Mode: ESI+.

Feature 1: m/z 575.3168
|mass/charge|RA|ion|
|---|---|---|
|575.3169|999|C26H44N6NaO7+ (precursor)|
|462.2326|624|C20H33N5NaO6+|
|365.1799|216||
|70.0655|178|C4H8N+|
|235.1056|158|C10H16N2NaO3+|
|222.1216|137|C9H17N3NaO2+|
|348.1898|103|C16H27N3NaO4+|
|445.2061|95|C20H30N4NaO6+|
|268.1270|84|C10H19N3NaO4+|
|138.0526|83|C5H9NNaO2+|
|72.0812|55|C4H10N+|
|463.2346|50||
|558.2906|47|C26H41N5NaO7+ loss of NH3|
|86.0966|38|C5H12N+|
|84.0445|29|C4H6NO+|
|348.1524|29||
|155.0432|28|C4H8N2NaO3+|
|217.0964|26||
Call: Tentatively CCC(C)C(NC(=O)C(N)CC(N)=O)C(=O)N1CCCC1C(=O)N1CCCC1C(=O)NC(CC(C)C)C(=O)O or a related isomer (C26H44N6O7, [M+Na]+). Likely class: Polypeptides. It comes off at 3.0 min.
Ranked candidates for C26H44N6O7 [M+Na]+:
CCC(C)C(NC(=O)C(N)CC(N)=O)C(=O)N1CCCC1C(=O)N1CCCC1C(=O)NC(CC(C)C)C(=O)O (0.43)
CCC(C)C(NC(=O)C1CCCN1C(=O)C1CCCN1C(=O)C(NC(=O)C(N)CC(N)=O)C(C)CC)C(=O)O (in silico) (0.03)
something else (0.54)

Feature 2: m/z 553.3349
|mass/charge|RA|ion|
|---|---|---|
|326.2075|999|C16H28N3O4+|
|229.1549|712|C11H21N2O3+|
|70.0655|588|C4H8N+|
|200.1394|213|C9H18N3O2+|
|86.0965|110|C5H12N+|
|327.2104|83||
|126.0550|68|C6H8NO2+|
|228.1345|57|C10H18N3O3+|
|155.1179|47|C8H15N2O+|
|195.1130|42|C10H15N2O2+|
|98.0601|40|C5H8NO+|
|183.1130|38||
|325.1866|37||
|230.1581|34||
|84.0446|28||
|130.0500|23||
|141.1023|22||
Call: Tentatively CCC(C)C(NC(=O)C(N)CC(N)=O)C(=O)N1CCCC1C(=O)N1CCCC1C(=O)NC(CC(C)C)C(=O)O or a related isomer (C26H44N6O7, [M+H]+). It comes off at 3.0 min.
Ranked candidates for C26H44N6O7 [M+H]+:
CCC(C)C(NC(=O)C(N)CC(N)=O)C(=O)N1CCCC1C(=O)N1CCCC1C(=O)NC(CC(C)C)C(=O)O (0.30)
CCC(C)C(NC(=O)C1CCCN1C(=O)C1CCCN1C(=O)C(NC(=O)C(N)CC(N)=O)C(C)CC)C(=O)O (in silico) (0.10)
something else (0.60)

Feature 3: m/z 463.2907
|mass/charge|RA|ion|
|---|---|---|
|70.0656|999|C4H8N+|
|463.2897|693|C22H40N4NaO5+ (precursor)|
|72.0811|383|C4H10N+|
|136.0757|322|C8H10NO+|
|86.0966|318|C5H12N+|
|364.2229|315|C19H30N3O4+ loss of C3H10NNaO|
|251.1380|206||
|120.0806|190|C8H10N+|
|110.0716|165|C5H8N3+|
|84.0809|111|C5H10N+|
|84.0447|109|C4H6NO+|
|129.1027|79|C6H13N2O+|
|247.1276|68|C8H20N2NaO5+|
|217.0825|66|C8H13N2O5+|
|156.0773|64|C6H10N3O2+|
|102.0913|59|C5H12NO+|
|217.1342|58|C13H17N2O+|
|133.0614|57|C4H9N2O3+|
Call: Tentative composition C22H40N4NaO5+. This scan alone may not settle the call. It comes off at 3.0 min.

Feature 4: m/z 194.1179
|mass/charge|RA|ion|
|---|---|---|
|194.1177|999|C11H16NO2+ (precursor)|
|135.0442|614|C8H7O2+ loss of C3H9N|
|58.0657|191|C3H8N+|
|107.0492|44|C7H7O+ loss of C4H9NO|
Call: [M]+ of C11H16NO2; best candidate, uncertain: (4-carboxyphenyl)methyl-trimethylazanium, C[N+](C)(C)Cc1ccc(C(=O)O)cc1. It comes off at 3.1 min.
Ranked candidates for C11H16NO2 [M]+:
(4-carboxyphenyl)methyl-trimethylazanium, C[N+](C)(C)Cc1ccc(C(=O)O)cc1 (0.58)
(3-carboxyphenyl)methyl-trimethylazanium, C[N+](C)(C)Cc1cccc(C(=O)O)c1 (0.06)
something else (0.36)

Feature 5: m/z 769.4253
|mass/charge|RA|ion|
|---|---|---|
|70.0655|999|C4H8N+|
|323.1714|295||
|101.0711|251|C4H9N2O+|
|263.1390|250|C14H19N2O3+|
|84.0446|219|C4H6NO+|
|585.3011|184|C24H41N8O9+|
|226.1187|175|C10H16N3O3+|
|305.1608|111||
|115.0866|94|C5H11N2O+|
|120.0808|92|C8H10N+|
|166.0868|85|C9H12NO2+|
|86.0966|68|C5H12N+|
|126.0554|65|C6H8NO2+|
|98.0601|65|C5H8NO+|
|181.0965|31||
|198.1249|29||
|129.1021|29||
|195.1131|27||
Call: Likely formula C38H56N8O9 ([M+H]+, ion C38H57N8O9+). It comes off at 3.2 min.

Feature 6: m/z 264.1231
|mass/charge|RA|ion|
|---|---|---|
|70.0655|999|C4H8N+|
|264.1224|470|C14H18NO4+ (precursor)|
|183.1496|303||
|106.0501|274|C3H8NO3+|
|211.1443|273||
|100.0758|260|C5H10NO+|
|218.1181|254|C13H16NO2+ loss of CH2O2|
|176.1072|238|C11H14NO+ loss of C3H4O3|
|60.0450|237|C2H6NO+|
|86.0965|212|C5H12N+|
|222.1132|190|C12H16NO3+ loss of C2H2O|
|123.0441|167|C7H7O2+|
|165.0548|152|C9H9O3+ loss of C5H9NO|
|69.0703|148|C5H9+|
|119.0494|100|C8H7O+|
|136.0760|95|C8H10NO+|
|72.0811|94|C4H10N+|
|147.0440|84|C9H7O2+|
Call: Tentative composition C14H18NO4+. It comes off at 3.2 min.

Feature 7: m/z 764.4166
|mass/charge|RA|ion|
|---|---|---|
|516.3533|999||
|764.4193|727|C34H59N7NaO11+ (precursor)|
|403.2684|682||
|304.1997|629|C15H27N3NaO2+|
|417.2841|549||
|350.2053|488||
|649.3901|434||
|70.0655|370|C4H8N+|
|449.2748|363||
|419.2267|252||
|631.3827|230||
|518.2961|201||
|430.2789|190||
|562.3557|179||
|183.1493|143|C10H19N2O+|
|349.2217|142||
|550.3220|126||
|211.1442|76|C11H19N2O2+|
Call: Likely formula C34H59N7O11 ([M+Na]+, ion C34H59N7NaO11+). It comes off at 3.2 min.

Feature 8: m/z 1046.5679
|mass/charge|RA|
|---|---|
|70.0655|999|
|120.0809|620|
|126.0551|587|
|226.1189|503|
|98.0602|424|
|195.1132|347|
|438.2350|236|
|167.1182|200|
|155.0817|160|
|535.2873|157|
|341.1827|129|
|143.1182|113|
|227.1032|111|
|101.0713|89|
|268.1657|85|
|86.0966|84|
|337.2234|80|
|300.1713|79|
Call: Low-mass fragments fit 167.1182 C9H15N2O+, 155.0817 C7H11N2O2+, 143.1182 C7H15N2O+, 126.0551 C6H8NO2+, 120.0809 C8H10N+, 101.0713 C4H9N2O+, 98.0602 C5H8NO+, 86.0966 C5H12N+, 70.0655 C4H8N+. Possible markers: 120.0809 (phenylalanine immonium), 70.0655 (proline immonium). It comes off at 3.2 min.

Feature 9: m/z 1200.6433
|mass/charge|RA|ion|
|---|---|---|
|70.0655|999|C4H8N+|
|126.0551|585|C6H8NO2+|
|226.1188|500|C10H16N3O3+|
|98.0602|417|C5H8NO+|
|155.0818|290|C7H11N2O2+|
|438.2348|239||
|195.1130|225|C10H15N2O2+|
|212.1034|168|C9H14N3O3+|
|167.1180|140|C9H15N2O+|
|341.1838|122||
|172.1120|114|C12H14N+|
|127.0865|114|C6H11N2O+|
|309.1569|112||
|323.1708|100||
|297.1919|99||
|240.1709|91|C12H22N3O2+|
|101.0712|91|C4H9N2O+|
|227.1025|86|C10H15N2O4+|
Call: Tentative composition C59H86N13O14+. It comes off at 3.3 min.

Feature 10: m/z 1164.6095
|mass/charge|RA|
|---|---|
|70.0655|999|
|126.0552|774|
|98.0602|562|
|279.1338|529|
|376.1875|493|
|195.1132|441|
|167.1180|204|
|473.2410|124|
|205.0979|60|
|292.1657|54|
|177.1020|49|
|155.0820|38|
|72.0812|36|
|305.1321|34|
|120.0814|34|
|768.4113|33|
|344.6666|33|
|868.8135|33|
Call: Low-mass fragments fit 167.1180 C9H15N2O+, 126.0552 C6H8NO2+, 98.0602 C5H8NO+, 70.0655 C4H8N+. Possible markers: 70.0655 (proline immonium). It comes off at 3.3 min.

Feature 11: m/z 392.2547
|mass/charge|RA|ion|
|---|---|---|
|120.0809|999|C8H10N+|
|86.0966|610|C5H12N+|
|233.1651|566|C14H21N2O+|
|261.1599|152|C15H21N2O2+|
|245.1862|71|C12H25N2O3+|
|234.1683|41||
|121.0843|35||
|132.1021|26||
Call: Tentatively Phe-Leu-Leu, CC(C)CC(NC(=O)C(CC(C)C)NC(=O)C(N)Cc1ccccc1)C(=O)O or a related isomer (C21H33N3O4, [M+H]+). It comes off at 3.5 min.
Ranked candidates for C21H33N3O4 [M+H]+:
Phe-Leu-Leu, CC(C)CC(NC(=O)C(CC(C)C)NC(=O)C(N)Cc1ccccc1)C(=O)O (0.34)
Phe-Leu-Ile, CCC(C)C(NC(=O)C(CC(C)C)NC(=O)C(N)Cc1ccccc1)C(=O)O (0.14)
Phe-Ile-Leu, CCC(C)C(NC(=O)C(N)Cc1ccccc1)C(=O)NC(CC(C)C)C(=O)O (0.08)
Phe-Ile-Ile, CCC(C)C(NC(=O)C(NC(=O)C(N)Cc1ccccc1)C(C)CC)C(=O)O (0.05)
something else (0.39)

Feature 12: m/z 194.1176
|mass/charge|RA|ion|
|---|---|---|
|194.1177|999|C11H16NO2+ (precursor)|
|135.0442|645|C8H7O2+ loss of C3H9N|
|58.0657|217|C3H8N+|
|107.0491|20||
Call: [M]+ of C11H16NO2; best candidate, uncertain: (4-carboxyphenyl)methyl-trimethylazanium, C[N+](C)(C)Cc1ccc(C(=O)O)cc1. It comes off at 3.7 min.
Ranked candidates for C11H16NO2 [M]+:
(4-carboxyphenyl)methyl-trimethylazanium, C[N+](C)(C)Cc1ccc(C(=O)O)cc1 (0.58)
(3-carboxyphenyl)methyl-trimethylazanium, C[N+](C)(C)Cc1cccc(C(=O)O)c1 (0.06)
something else (0.36)

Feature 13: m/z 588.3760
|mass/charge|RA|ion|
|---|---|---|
|86.0966|999|C5H12N+|
|70.0655|911|C4H8N+|
|245.1286|427|C14H17N2O2+|
|217.1339|409|C13H17N2O+|
|183.1494|382|C10H19N2O+|
|120.0809|312|C8H10N+|
|211.1443|296|C11H19N2O2+|
|358.2129|196|C20H28N3O3+|
|199.1806|109|C11H23N2O+|
|231.1707|90|C11H23N2O3+|
|324.2282|77|C17H30N3O3+|
|471.2971|67|C26H39N4O4+|
|443.3017|58|C25H39N4O3+|
|227.1757|50|C12H23N2O2+|
|588.3750|42|C31H50N5O6+ (precursor)|
|441.3066|36||
|246.1320|33||
|69.0703|27||
Call: Tentatively CCC(C)C(NC(=O)C1CCCN1C(=O)C(N)Cc1ccccc1)C(=O)NC(CC(C)C)C(=O)NC(C(=O)O)C(C)C or a related isomer (C31H49N5O6, [M+H]+). It comes off at 3.8 min.
Ranked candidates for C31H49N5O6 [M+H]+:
CCC(C)C(NC(=O)C(NC(=O)C1CCCN1C(=O)C(N)Cc1ccccc1)C(C)CC)C(=O)NC(C(=O)O)C(C)C (0.30)
CCC(C)C(NC(=O)C1CCCN1C(=O)C(N)Cc1ccccc1)C(=O)NC(CC(C)C)C(=O)NC(C(=O)O)C(C)C (0.08)
something else (0.62)

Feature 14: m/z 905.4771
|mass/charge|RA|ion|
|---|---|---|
|70.0655|999|C4H8N+|
|227.1029|642|C10H15N2O4+|
|199.1078|309|C9H15N2O3+|
|217.1339|308|C13H17N2O+|
|326.1712|187|C15H24N3O5+|
|72.0811|141|C4H10N+|
|245.1287|135|C14H17N2O2+|
|491.2506|117||
|120.0809|80|C8H10N+|
|166.0864|70|C9H12NO2+|
|265.1548|64|C14H21N2O3+|
|268.1656|49|C13H22N3O3+|
|201.1233|43|C9H17N2O3+|
|171.1127|39||
|169.0972|31||
|143.1178|26||
|141.1020|25||
|228.1063|23||
Call: Tentatively CC(NC(=O)C(N)C(C)C)C(=O)N1CCCC1C(=O)NC(Cc1ccccc1)C(=O)N1CCCC1C(=O)NC(CCC(=O)O)C(=O)NC(C(=O)NC(Cc1ccccc1)C(=O)O)C(C)C or a related isomer (C46H64N8O11, [M+H]+). Likely class: Carboxylic acids and derivatives. It comes off at 3.8 min.
Ranked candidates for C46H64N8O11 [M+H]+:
CC(NC(=O)C(N)C(C)C)C(=O)N1CCCC1C(=O)NC(Cc1ccccc1)C(=O)N1CCCC1C(=O)NC(CCC(=O)O)C(=O)NC(C(=O)NC(Cc1ccccc1)C(=O)O)C(C)C (0.33)
CC(NC(=O)C(NC(=O)C(N)Cc1ccccc1)C(C)C)C(=O)N1CCCC1C(=O)NC(Cc1ccccc1)C(=O)N1CCCC1C(=O)NC(CCC(=O)O)C(=O)NC(C(=O)O)C(C)C (0.04)
something else (0.63)

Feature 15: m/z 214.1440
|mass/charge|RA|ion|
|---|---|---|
|168.1385|999|C10H18NO+ loss of CH2O2|
|214.1439|532|C11H20NO3+ (precursor)|
|84.9599|271||
|126.1279|236|C8H16N+ loss of C3H4O3|
|172.1333|208|C9H18NO2+ loss of C2H2O|
|176.9385|170||
|100.0757|127|C5H10NO+|
|158.9283|118||
|86.0966|99|C5H12N+|
|204.9338|98||
|150.1279|73|C10H16N+ loss of CH2O2 + H2O|
|110.0964|66|C7H12N+|
|70.0655|63|C4H8N+|
|194.9486|51||
|69.0702|50|C5H9+|
|102.9702|41||
|169.1417|27||
|186.9225|22||
Call: Likely formula C11H19NO3 ([M+H]+, ion C11H20NO3+). It comes off at 3.9 min.
Ranked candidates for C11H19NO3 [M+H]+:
4-methyl-2-[[(Z)-4-oxopent-2-en-2-yl]amino]pentanoic acid, CC(=O)C=C(C)NC(CC(C)C)C(=O)O (0.18)
CCC(C)C(NC(C)=CC(C)=O)C(=O)O (in silico) (0.03)
something else (0.79)

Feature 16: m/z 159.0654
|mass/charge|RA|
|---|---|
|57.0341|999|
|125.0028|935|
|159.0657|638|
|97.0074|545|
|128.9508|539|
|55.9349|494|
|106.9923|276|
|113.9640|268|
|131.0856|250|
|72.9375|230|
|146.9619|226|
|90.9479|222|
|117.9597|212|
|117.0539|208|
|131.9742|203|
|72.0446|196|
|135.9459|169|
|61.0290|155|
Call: The ion is C7H11O4+. This scan alone may not settle the call. It comes off at 3.9 min.

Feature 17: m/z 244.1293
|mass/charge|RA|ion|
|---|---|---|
|70.0655|999|C4H8N+|
|147.0766|487|C5H11N2O3+ loss of C5H7NO|
|244.1292|381|C10H18N3O4+ (precursor)|
|130.0503|186|C5H8NO3+|
|227.1023|74|C10H15N2O4+ loss of NH3|
|84.0445|27||
Call: [M+H]+ of C10H17N3O4; probably Pro-Gln, NC(=O)CCC(NC(=O)C1CCCN1)C(=O)O or a near isomer. It comes off at 3.9 min.
Ranked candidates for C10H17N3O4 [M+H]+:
Pro-Gln, NC(=O)CCC(NC(=O)C1CCCN1)C(=O)O (0.84)
something else (0.16)

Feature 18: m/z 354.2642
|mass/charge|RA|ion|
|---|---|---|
|76.0396|999|C2H6NO2+|
|279.2318|667|C18H31O2+ loss of C2H5NO2|
|95.0857|502|C7H11+|
|81.0702|477|C6H9+|
|109.1013|271|C8H13+|
|261.2219|270|C18H29O+ loss of C2H7NO3|
|67.0546|217|C5H7+|
|135.1171|197|C10H15+|
|308.2584|175|C19H34NO2+ loss of CH2O2|
|93.0699|172|C7H9+|
|121.1012|171|C9H13+|
|123.1168|169|C9H15+|
|354.2647|164|C20H36NO4+ (precursor)|
|107.0856|140|C8H11+|
|243.2101|117|C18H27+|
|336.2545|107|C20H34NO3+ loss of H2O|
|149.1329|62|C11H17+|
|97.1013|60|C7H13+|
Call: A weak lead: FA 18:2;O amide of glycine, C20H35NO4, [M+H]+. It comes off at 4.1 min.

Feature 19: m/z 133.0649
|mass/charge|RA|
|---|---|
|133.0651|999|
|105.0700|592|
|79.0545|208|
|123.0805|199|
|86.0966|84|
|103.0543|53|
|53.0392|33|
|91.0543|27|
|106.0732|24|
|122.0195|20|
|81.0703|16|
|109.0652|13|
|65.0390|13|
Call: Losses from the precursor: CO to 105.0700. Low-mass fragments fit 105.0700 C8H9+, 103.0543 C8H7+, 86.0966 C5H12N+, 79.0545 C6H7+, 53.0392 C4H5+. It comes off at 4.2 min.

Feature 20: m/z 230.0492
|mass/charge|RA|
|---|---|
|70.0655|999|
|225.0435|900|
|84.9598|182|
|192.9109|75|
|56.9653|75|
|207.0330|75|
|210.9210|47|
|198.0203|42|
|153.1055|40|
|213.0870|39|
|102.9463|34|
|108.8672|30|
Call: Likely siloxane background ion. It comes off at 4.2 min.

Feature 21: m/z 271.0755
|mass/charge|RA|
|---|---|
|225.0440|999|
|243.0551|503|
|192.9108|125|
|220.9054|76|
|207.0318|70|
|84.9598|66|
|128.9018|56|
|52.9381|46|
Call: Likely siloxane background ion. It comes off at 4.2 min.

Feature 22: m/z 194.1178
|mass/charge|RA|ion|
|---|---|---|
|194.1178|999|C11H16NO2+ (precursor)|
|135.0442|584|C8H7O2+ loss of C3H9N|
|58.0657|206|C3H8N+|
|107.0493|17||
|136.0478|12||
Call: [M]+ of C11H16NO2; best candidate, uncertain: (4-carboxyphenyl)methyl-trimethylazanium, C[N+](C)(C)Cc1ccc(C(=O)O)cc1. It comes off at 4.2 min.
Ranked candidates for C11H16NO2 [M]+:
(4-carboxyphenyl)methyl-trimethylazanium, C[N+](C)(C)Cc1ccc(C(=O)O)cc1 (0.58)
(3-carboxyphenyl)methyl-trimethylazanium, C[N+](C)(C)Cc1cccc(C(=O)O)c1 (0.06)
something else (0.36)

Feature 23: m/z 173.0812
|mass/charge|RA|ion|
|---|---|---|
|150.0144|999||
|81.0338|629|C5H5O+ loss of C3H8O3|
|122.0198|596||
|113.0600|545|C6H9O2+ loss of C2H4O2|
|149.9405|506||
|95.0493|409|C6H7O+ loss of C2H6O3|
|71.0496|325|C4H7O+|
|173.0809|321|C8H13O4+ (precursor)|
|141.0549|282|C7H9O3+ loss of CH4O|
|97.0285|254|C5H5O2+ loss of C3H8O2|
|90.9033|220||
|131.9302|140||
|99.0441|135|C5H7O2+ loss of C3H6O2|
|127.0758|133|C7H11O2+ loss of CH2O2|
|85.0650|123|C5H9O+ loss of C3H4O3|
|53.0392|103|C4H5+|
|75.0443|103|C3H7O2+ loss of C5H6O2|
|59.0497|101|C3H7O+|
Call: Tentative composition C8H13O4+. It comes off at 4.2 min.

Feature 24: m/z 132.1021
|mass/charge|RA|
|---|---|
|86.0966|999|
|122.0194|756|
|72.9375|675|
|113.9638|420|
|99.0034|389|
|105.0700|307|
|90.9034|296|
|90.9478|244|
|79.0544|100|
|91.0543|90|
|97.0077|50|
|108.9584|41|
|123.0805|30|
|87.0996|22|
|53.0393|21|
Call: Likely formula C6H13NO2 ([M+H]+, ion C6H14NO2+). Much of the strong signal is not assigned to this ion. It comes off at 4.2 min.

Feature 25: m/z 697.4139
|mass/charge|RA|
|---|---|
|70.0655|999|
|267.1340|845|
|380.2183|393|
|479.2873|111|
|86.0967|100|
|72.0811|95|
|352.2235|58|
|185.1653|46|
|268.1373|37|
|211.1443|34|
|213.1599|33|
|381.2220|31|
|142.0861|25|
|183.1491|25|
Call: Low-mass fragments fit 86.0967 C5H12N+, 72.0811 C4H10N+, 70.0655 C4H8N+. Possible markers: 70.0655 (proline immonium). It comes off at 4.3 min.

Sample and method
Sample origin: Homo sapiens
MS platform: Q Exactive
Study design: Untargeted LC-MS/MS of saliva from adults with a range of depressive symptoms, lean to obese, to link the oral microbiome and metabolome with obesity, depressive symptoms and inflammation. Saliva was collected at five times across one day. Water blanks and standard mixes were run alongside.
Time: waking
Material: saliva
Extract: 80% methanol
Study: SEED - Saliva Dataset
Tags: saliva, human, SEED
